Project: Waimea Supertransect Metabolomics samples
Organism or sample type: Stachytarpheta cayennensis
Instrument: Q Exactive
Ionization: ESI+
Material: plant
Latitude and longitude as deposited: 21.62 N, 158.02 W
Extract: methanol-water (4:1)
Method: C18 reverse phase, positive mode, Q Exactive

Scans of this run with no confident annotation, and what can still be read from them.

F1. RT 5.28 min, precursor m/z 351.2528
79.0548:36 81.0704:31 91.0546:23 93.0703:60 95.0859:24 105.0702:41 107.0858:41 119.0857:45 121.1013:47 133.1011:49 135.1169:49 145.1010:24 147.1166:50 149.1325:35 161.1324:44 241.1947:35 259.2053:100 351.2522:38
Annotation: Ion C21H35O4+, likely [M+H]+ of C21H34O4; structure open.
Assigned peaks: 351.2522 = precursor | 259.2053 = C18H27O+ | 241.1947 = C18H25+ | 161.1324 = C12H17+ | 149.1325 = C11H17+ | 147.1166 = C11H15+ | 145.1010 = C11H13+ | 135.1169 = C10H15+ | 133.1011 = C10H13+ | 121.1013 = C9H13+ | 119.0857 = C9H11+ | 107.0858 = C8H11+ | 105.0702 = C8H9+ | 95.0859 = C7H11+ | 93.0703 = C7H9+ | 91.0546 = C7H7+ | 81.0704 = C6H9+ | 79.0548 = C6H7+

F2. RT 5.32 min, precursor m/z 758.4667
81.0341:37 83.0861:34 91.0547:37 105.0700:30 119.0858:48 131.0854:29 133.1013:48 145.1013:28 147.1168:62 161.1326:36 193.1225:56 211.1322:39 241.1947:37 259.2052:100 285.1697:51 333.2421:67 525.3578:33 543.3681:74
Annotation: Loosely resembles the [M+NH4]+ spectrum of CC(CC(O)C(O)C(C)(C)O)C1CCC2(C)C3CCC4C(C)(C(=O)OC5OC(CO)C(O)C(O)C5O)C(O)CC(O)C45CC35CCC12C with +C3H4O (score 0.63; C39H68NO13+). Small ions: 161.1326 C12H17+, 147.1168 C11H15+, 145.1013 C11H13+, 133.1013 C10H13+, 131.0854 C10H11+, 119.0858 C9H11+, 105.0700 C8H9+, 91.0547 C7H7+, 83.0861 C6H11+, 81.0341 C5H5O+.

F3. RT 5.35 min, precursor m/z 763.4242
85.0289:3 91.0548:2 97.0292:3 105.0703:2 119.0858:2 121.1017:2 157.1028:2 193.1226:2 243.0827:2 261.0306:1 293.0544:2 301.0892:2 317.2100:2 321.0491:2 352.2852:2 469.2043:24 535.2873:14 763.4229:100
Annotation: Small ions: 121.1017 C9H13+, 119.0858 C9H11+, 105.0703 C8H9+, 97.0292 C5H5O2+, 91.0548 C7H7+, 85.0289 C4H5O2+.

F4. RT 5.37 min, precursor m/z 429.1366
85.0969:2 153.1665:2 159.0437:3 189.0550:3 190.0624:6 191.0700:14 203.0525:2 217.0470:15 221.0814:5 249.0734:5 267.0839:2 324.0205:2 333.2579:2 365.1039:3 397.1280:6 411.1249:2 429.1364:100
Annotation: Tentative composition C17H26NaO11+.
Assigned peaks: 429.1364 = precursor | 267.0839 = C11H16NaO6+ | 249.0734 = C11H14NaO5+ | 221.0814 = C12H13O4+ | 217.0470 = C10H10NaO4+ | 203.0525 = C6H12NaO6+ | 191.0700 = C11H11O3+ | 190.0624 = C11H10O3+• | 189.0550 = C11H9O3+ | 159.0437 = C10H7O2+
Structure candidates for C17H26O11 [M+Na]+, most likely first: Ipolamiide, COC(=O)C1=COC(OC2OC(CO)C(O)C(O)C2O)C2C(C)(O)CCC12O (0.38) | Shanzhiside methyl ester, COC(=O)C1=COC(OC2OC(CO)C(O)C(O)C2O)C2C1C(O)CC2(C)O (0.03) | none of these (0.59)

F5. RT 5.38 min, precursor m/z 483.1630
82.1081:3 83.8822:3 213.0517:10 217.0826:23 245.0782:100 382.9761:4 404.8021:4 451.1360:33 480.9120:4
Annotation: Tentative composition C24H28NaO9+.
Assigned peaks: 451.1360 = C23H24NaO8+ | 245.0782 = C12H14NaO4+ | 213.0517 = C11H10NaO3+
Structure candidates for C24H28O9 [M+Na]+, most likely first: COC(=O)C=CC1=CC2C(=O)C(OC)(OC)C1C(C(=O)OC)C2c1ccc(OC)c(OC)c1 (0.36) | none of these (0.64)

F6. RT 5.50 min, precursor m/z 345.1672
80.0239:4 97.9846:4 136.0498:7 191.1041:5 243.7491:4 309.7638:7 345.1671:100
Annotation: Ion C18H26NaO5+, likely [M+Na]+ of C18H26O5; structure open. A better scan would help confirm this.
Assigned peaks: 345.1671 = precursor | 191.1041 = C10H16NaO2+

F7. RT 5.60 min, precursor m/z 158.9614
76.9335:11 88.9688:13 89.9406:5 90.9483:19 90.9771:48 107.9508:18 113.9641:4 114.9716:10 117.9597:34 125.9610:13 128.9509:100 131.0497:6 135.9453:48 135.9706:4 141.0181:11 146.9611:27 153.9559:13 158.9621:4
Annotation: Likely inorganic or metal-containing ion.

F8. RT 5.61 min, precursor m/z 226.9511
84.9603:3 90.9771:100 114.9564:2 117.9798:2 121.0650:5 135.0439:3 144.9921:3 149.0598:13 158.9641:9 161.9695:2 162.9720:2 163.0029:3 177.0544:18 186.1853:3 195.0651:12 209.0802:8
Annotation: Likely salt cluster ion: C3H3O6Na4+. A better scan would help confirm this.

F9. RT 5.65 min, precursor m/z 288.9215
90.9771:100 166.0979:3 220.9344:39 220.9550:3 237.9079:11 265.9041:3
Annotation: Likely inorganic or metal-containing ion.

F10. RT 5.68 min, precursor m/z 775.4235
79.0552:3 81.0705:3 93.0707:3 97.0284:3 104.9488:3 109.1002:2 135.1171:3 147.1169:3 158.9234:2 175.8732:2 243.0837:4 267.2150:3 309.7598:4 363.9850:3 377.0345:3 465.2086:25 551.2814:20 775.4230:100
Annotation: Tentative composition C40H64NaO13+.
Assigned peaks: 775.4230 = precursor | 465.2086 = C22H34NaO9+ | 243.0837 = C9H16NaO6+ | 147.1169 = C11H15+ | 135.1171 = C10H15+ | 97.0284 = C5H5O2+ | 93.0707 = C7H9+ | 81.0705 = C6H9+ | 79.0552 = C6H7+

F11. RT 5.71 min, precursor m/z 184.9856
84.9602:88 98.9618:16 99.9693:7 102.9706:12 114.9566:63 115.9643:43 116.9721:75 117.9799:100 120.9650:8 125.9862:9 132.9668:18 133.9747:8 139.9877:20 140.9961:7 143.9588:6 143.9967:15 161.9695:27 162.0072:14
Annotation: Likely inorganic or metal-containing ion.

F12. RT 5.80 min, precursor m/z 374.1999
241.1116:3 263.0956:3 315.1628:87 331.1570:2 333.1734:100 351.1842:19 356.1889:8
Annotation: Ranked ion formulas (unconfirmed): C18H32NO5S+ 0.25.

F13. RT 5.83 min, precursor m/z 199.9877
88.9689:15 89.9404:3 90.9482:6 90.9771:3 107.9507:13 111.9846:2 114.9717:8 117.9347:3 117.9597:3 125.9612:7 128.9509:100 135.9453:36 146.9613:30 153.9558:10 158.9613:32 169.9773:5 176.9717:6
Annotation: Likely inorganic or metal-containing ion.

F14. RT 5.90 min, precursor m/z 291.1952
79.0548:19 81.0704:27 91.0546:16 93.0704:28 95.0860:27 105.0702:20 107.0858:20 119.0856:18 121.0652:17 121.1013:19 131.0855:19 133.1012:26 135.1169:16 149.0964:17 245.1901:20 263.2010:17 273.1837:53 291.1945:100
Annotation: Composition C18H27O3+; not identified further.
Assigned peaks: 291.1945 = precursor | 263.2010 = C17H27O2+ | 245.1901 = C17H25O+ | 149.0964 = C10H13O+ | 135.1169 = C10H15+ | 133.1012 = C10H13+ | 131.0855 = C10H11+ | 121.1013 = C9H13+ | 121.0652 = C8H9O+ | 119.0856 = C9H11+ | 107.0858 = C8H11+ | 105.0702 = C8H9+ | 95.0860 = C7H11+ | 93.0704 = C7H9+ | 91.0546 = C7H7+ | 81.0704 = C6H9+ | 79.0548 = C6H7+

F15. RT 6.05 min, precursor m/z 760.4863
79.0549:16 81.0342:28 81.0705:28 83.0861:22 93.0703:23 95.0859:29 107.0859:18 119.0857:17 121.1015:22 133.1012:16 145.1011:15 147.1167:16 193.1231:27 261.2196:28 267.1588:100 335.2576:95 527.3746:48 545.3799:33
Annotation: Small ions: 147.1167 C11H15+, 145.1011 C11H13+, 133.1012 C10H13+, 121.1015 C9H13+, 119.0857 C9H11+, 107.0859 C8H11+, 95.0859 C7H11+, 93.0703 C7H9+, 83.0861 C6H11+, 81.0705 C6H9+, 81.0342 C5H5O+, 79.0549 C6H7+.

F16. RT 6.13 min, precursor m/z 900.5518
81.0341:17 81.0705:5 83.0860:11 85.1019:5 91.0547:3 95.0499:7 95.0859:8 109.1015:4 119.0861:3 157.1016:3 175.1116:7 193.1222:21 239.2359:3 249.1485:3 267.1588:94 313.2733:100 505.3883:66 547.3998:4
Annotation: Small ions: 95.0859 C7H11+, 83.0860 C6H11+, 81.0705 C6H9+, 81.0341 C5H5O+.

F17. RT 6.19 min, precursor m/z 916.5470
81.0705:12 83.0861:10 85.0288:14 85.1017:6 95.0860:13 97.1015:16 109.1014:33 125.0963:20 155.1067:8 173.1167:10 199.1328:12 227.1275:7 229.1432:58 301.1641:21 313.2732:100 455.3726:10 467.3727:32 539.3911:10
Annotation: Small ions: 155.1067 C9H15O2+, 125.0963 C8H13O+, 109.1014 C8H13+, 97.1015 C7H13+, 95.0860 C7H11+, 85.1017 C6H13+, 85.0288 C4H5O2+, 83.0861 C6H11+, 81.0705 C6H9+.

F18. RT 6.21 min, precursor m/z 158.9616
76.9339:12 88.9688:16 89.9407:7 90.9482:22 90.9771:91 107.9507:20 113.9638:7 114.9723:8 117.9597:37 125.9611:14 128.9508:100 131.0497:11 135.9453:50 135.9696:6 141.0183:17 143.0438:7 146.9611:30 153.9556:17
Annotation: Likely inorganic or metal-containing ion.

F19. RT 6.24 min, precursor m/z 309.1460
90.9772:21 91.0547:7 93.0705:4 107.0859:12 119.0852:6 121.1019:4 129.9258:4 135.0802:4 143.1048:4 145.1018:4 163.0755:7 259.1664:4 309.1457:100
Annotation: Small ions: 145.1018 C11H13+, 121.1019 C9H13+, 119.0852 C9H11+, 107.0859 C8H11+, 93.0705 C7H9+, 91.0547 C7H7+.

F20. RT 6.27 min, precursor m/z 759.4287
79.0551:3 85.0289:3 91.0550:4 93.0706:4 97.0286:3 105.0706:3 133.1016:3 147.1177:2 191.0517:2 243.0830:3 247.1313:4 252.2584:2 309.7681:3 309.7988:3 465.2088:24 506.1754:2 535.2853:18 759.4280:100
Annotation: Ion C40H64NaO12+, likely [M+Na]+ of C40H64O12; structure open.
Assigned peaks: 759.4280 = precursor | 465.2088 = C22H34NaO9+ | 247.1313 = C13H20NaO3+ | 147.1177 = C11H15+ | 133.1016 = C10H13+ | 105.0706 = C8H9+ | 97.0286 = C5H5O2+ | 93.0706 = C7H9+ | 91.0550 = C7H7+ | 85.0289 = C4H5O2+ | 79.0551 = C6H7+

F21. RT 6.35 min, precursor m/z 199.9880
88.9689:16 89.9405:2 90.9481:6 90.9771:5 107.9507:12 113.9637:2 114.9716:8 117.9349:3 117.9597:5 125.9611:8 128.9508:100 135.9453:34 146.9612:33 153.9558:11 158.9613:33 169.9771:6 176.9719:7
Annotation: Likely inorganic or metal-containing ion.

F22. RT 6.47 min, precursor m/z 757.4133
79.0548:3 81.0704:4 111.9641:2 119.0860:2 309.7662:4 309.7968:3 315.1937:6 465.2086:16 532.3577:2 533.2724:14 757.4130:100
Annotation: Tentative composition C40H62NaO12+.
Assigned peaks: 757.4130 = precursor | 533.2724 = C27H42NaO9+ | 315.1937 = C18H28NaO3+ | 119.0860 = C9H11+ | 81.0704 = C6H9+ | 79.0548 = C6H7+

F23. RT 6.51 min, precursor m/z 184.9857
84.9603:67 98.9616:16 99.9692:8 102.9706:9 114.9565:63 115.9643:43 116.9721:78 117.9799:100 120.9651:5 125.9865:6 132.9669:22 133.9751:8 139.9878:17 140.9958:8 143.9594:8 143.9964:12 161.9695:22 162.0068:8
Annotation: Likely inorganic or metal-containing ion.

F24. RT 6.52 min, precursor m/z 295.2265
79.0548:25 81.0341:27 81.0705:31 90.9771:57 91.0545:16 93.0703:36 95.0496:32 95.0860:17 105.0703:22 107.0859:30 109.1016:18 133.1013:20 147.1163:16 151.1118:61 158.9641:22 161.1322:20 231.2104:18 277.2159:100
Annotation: Tentatively the lipid FA 18:3;O (C18H30O3, [M+H]+).
Assigned peaks: 277.2159 = C18H29O2+ | 231.2104 = C17H27+ | 161.1322 = C12H17+ | 151.1118 = C10H15O+ | 147.1163 = C11H15+ | 133.1013 = C10H13+ | 109.1016 = C8H13+ | 107.0859 = C8H11+ | 105.0703 = C8H9+ | 95.0860 = C7H11+ | 95.0496 = C6H7O+ | 93.0703 = C7H9+ | 91.0545 = C7H7+ | 81.0705 = C6H9+ | 81.0341 = C5H5O+ | 79.0548 = C6H7+

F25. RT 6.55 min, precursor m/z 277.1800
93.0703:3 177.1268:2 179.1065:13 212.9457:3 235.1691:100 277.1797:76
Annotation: Ion C17H25O3+, likely [M+H]+ of C17H24O3; structure open.
Assigned peaks: 277.1797 = precursor | 235.1691 = C15H23O2+ | 179.1065 = C11H15O2+
Structure candidates for C17H24O3 [M+H]+, most likely first: (3,6-ditert-butyl-2-formylphenyl) acetate, CC(=O)Oc1c(C(C)(C)C)ccc(C(C)(C)C)c1C=O (0.09) | (2,6-ditert-butyl-4-formylphenyl) acetate, CC(=O)Oc1c(C(C)(C)C)cc(C=O)cc1C(C)(C)C (0.04) | CC(=O)OC=C1C=C(C(C)(C)C)C(=O)C(C(C)(C)C)=C1 (0.03) | none of these (0.84)
